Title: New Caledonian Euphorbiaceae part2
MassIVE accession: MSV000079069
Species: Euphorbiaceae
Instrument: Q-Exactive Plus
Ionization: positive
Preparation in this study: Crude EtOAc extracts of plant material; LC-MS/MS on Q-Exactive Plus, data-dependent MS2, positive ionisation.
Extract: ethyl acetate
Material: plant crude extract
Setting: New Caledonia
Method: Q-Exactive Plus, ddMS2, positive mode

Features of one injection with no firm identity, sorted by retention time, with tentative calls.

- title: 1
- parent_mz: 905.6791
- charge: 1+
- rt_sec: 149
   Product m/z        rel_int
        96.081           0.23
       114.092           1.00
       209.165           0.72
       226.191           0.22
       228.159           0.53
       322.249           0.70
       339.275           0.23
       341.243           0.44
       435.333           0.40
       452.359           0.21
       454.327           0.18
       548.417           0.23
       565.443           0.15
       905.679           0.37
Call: Fragments with one fitting formula: 114.092 C6H12NO+, 96.081 C6H10N+.

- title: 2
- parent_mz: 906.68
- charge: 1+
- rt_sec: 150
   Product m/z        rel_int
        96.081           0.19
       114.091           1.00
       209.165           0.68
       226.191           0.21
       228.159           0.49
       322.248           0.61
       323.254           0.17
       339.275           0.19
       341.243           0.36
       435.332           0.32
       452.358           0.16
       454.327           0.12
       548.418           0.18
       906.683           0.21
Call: Fragments with one fitting formula: 114.091 C6H12NO+, 96.081 C6H10N+.

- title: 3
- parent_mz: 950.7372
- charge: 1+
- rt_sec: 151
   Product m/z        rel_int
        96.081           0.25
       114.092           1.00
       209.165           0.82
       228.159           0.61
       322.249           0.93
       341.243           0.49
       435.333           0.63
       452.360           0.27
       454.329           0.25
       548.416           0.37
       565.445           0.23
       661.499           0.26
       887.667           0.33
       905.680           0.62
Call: Fragments with one fitting formula: 114.092 C6H12NO+, 96.081 C6H10N+.

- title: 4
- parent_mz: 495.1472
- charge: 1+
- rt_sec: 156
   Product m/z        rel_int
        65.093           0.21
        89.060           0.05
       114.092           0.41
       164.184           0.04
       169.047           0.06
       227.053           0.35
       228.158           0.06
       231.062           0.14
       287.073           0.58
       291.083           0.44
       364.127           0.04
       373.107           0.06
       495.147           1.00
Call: Fragments with one fitting formula: 114.092 C6H12NO+, 89.060 C4H9O2+.

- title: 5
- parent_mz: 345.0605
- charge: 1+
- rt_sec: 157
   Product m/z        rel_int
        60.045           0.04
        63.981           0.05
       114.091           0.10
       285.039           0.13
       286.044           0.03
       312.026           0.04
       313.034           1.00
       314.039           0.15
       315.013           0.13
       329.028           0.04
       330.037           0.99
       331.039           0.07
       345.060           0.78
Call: Fragments with one fitting formula: 114.091 C6H12NO+.

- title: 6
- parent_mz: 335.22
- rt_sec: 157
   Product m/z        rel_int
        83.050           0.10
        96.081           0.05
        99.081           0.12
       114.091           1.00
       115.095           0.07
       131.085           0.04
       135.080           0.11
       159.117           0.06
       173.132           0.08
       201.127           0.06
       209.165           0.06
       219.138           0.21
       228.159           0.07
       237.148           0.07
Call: Fragments with one fitting formula: 173.132 C13H17+, 159.117 C12H15+, 114.091 C6H12NO+, 99.081 C6H11O+, 96.081 C6H10N+, 83.050 C5H7O+.

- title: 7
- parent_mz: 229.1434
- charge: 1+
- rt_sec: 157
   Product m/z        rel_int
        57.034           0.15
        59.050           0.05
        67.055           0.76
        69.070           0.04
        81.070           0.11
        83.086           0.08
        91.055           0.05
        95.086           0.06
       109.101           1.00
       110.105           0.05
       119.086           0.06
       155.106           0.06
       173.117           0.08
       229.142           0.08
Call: Fragments with one fitting formula: 173.117 C9H17O3+, 109.101 C8H13+, 95.086 C7H11+, 83.086 C6H11+, 81.070 C6H9+, 67.055 C5H7+.

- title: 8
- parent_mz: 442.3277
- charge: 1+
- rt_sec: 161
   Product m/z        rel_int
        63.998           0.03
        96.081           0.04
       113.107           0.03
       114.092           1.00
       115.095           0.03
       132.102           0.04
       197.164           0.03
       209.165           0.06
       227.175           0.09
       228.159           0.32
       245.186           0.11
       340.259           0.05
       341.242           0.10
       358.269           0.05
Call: Fragments with one fitting formula: 114.092 C6H12NO+.

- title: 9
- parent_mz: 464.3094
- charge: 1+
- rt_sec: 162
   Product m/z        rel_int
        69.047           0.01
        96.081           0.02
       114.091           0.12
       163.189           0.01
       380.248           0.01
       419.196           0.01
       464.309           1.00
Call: Fragments with one fitting formula: 114.091 C6H12NO+, 96.081 C6H10N+.

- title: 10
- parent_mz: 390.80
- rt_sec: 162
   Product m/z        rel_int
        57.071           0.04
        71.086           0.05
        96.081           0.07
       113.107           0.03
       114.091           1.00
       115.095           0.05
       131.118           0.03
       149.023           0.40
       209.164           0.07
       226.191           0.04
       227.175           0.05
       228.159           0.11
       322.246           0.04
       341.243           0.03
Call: Fragments with one fitting formula: 149.023 C8H5O3+, 114.091 C6H12NO+, 96.081 C6H10N+, 71.086 C5H11+. Commonly read as 149.023 (phthalate), though other structures fit.

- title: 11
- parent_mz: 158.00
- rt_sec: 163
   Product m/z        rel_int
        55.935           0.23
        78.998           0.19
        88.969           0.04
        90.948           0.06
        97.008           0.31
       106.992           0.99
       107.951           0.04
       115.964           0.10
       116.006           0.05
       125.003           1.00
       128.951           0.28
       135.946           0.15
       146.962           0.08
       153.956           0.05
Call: Reads as inorganic or metal-containing ion. Estimated probability 0.80.

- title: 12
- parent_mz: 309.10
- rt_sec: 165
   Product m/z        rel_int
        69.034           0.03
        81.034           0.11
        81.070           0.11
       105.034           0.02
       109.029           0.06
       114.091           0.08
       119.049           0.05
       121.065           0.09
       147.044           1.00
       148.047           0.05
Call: Fragments with one fitting formula: 121.065 C8H9O+, 114.091 C6H12NO+, 109.029 C6H5O2+, 81.070 C6H9+, 81.034 C5H5O+.

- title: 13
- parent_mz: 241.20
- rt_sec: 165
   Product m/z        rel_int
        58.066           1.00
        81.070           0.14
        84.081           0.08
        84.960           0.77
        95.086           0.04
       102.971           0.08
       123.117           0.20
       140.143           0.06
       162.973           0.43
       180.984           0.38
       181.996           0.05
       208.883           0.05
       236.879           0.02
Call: Fragments with one fitting formula: 123.117 C9H15+, 81.070 C6H9+, 58.066 C3H8N+.

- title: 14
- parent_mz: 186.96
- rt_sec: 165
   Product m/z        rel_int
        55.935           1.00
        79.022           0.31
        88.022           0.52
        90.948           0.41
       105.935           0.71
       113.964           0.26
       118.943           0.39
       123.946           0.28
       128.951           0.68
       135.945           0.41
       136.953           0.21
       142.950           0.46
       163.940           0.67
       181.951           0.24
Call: Reads as inorganic or metal-containing ion. Estimated probability 0.80.

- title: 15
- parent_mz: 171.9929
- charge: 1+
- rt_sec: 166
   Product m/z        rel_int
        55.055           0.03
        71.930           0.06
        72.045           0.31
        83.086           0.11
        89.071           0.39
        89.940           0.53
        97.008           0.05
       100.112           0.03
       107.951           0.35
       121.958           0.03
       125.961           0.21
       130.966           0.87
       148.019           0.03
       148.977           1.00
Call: Reads as inorganic or metal-containing ion. Estimated probability 0.80.

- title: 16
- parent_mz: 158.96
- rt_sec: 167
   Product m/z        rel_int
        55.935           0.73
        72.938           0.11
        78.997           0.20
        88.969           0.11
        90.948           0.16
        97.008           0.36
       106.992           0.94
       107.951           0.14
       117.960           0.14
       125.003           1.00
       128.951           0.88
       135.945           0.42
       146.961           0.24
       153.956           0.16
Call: Reads as inorganic or metal-containing ion. Estimated probability 0.80.

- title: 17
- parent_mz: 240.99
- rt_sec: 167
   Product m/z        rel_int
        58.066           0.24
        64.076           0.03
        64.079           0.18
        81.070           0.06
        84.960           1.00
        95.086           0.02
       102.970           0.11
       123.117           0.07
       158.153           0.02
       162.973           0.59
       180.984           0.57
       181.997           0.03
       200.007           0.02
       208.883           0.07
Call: Reads as inorganic or metal-containing ion. Estimated probability 0.80.

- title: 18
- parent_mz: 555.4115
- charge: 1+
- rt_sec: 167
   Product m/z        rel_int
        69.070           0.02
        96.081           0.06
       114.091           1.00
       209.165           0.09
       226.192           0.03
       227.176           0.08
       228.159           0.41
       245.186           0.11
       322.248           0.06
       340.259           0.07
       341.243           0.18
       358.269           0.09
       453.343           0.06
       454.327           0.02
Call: Fragments with one fitting formula: 114.091 C6H12NO+, 96.081 C6H10N+.

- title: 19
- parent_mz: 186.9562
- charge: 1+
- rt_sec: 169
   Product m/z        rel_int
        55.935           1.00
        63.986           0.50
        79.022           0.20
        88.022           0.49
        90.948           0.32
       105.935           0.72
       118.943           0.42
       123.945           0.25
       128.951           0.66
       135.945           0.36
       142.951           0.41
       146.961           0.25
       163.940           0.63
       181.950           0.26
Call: Reads as inorganic or metal-containing ion. Estimated probability 0.80.

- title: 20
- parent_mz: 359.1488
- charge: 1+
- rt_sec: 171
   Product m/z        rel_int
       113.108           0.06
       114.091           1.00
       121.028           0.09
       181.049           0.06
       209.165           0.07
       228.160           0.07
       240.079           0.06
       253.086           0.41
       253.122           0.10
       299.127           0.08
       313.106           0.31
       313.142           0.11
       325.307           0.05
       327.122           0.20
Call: Fragments with one fitting formula: 114.091 C6H12NO+, 113.108 C6H13N2+.

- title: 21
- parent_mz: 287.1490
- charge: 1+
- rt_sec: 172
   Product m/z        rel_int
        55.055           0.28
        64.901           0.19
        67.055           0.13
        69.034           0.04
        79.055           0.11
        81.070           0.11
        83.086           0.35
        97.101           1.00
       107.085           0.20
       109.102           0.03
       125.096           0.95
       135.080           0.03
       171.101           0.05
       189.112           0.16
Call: Fragments with one fitting formula: 125.096 C8H13O+, 107.085 C8H11+, 97.101 C7H13+, 83.086 C6H11+, 81.070 C6H9+, 79.055 C6H7+, 67.055 C5H7+, 55.055 C4H7+.

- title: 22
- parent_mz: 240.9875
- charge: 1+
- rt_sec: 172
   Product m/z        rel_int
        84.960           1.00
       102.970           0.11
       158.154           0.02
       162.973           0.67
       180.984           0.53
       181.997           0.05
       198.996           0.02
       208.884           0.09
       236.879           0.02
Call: Reads as inorganic or metal-containing ion. Estimated probability 0.80.

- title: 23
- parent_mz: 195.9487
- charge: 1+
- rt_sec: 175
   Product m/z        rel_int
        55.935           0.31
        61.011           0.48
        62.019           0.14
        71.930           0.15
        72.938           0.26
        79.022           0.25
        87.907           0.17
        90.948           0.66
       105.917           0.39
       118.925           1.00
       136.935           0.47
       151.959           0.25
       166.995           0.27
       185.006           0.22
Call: Reads as inorganic or metal-containing ion. Estimated probability 0.80.

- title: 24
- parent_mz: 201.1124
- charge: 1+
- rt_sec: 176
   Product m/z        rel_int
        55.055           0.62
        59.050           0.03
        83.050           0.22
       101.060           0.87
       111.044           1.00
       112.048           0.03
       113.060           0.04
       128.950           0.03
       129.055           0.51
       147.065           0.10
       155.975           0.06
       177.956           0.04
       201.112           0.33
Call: Possibly a dimer of the ion at 101.060. Fragments with one fitting formula: 129.055 C6H9O3+, 111.044 C6H7O2+, 101.060 C5H9O2+, 83.050 C5H7O+.

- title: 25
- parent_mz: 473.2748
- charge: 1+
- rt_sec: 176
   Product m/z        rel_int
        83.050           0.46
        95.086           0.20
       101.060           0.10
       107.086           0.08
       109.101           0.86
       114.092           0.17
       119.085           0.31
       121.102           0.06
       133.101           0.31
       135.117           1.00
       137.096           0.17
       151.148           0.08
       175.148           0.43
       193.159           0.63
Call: Fragments with one fitting formula: 151.148 C11H19+, 137.096 C9H13O+, 135.117 C10H15+, 133.101 C10H13+, 119.085 C9H11+, 114.092 C6H12NO+, 109.101 C8H13+, 107.086 C8H11+, 101.060 C5H9O2+, 95.086 C7H11+, 83.050 C5H7O+.

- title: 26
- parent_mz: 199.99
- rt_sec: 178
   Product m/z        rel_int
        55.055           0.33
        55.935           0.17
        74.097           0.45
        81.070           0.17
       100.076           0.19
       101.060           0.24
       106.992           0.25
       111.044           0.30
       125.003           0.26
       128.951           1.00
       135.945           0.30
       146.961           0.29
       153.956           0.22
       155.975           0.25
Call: Reads as iron adduct ion (FeC4H13O3Cl+). Estimated probability 0.94.

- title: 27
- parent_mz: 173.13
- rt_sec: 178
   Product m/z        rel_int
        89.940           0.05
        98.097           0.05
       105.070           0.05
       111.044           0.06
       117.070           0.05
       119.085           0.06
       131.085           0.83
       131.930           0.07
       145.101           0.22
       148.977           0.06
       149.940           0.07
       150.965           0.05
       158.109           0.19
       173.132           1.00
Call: Fragments with one fitting formula: 98.097 C6H12N+.

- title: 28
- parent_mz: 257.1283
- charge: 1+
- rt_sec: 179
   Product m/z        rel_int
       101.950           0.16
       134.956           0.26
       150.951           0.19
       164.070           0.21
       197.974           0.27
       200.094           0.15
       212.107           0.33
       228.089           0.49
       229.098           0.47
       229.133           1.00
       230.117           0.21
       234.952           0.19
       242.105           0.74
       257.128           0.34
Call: No confident match or formula.

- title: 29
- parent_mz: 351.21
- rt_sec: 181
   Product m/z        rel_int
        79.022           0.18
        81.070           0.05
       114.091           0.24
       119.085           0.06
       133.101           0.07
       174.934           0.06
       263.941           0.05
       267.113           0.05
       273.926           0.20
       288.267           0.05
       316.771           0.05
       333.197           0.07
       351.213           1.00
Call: Fragments with one fitting formula: 133.101 C10H13+, 119.085 C9H11+, 114.091 C6H12NO+, 81.070 C6H9+.
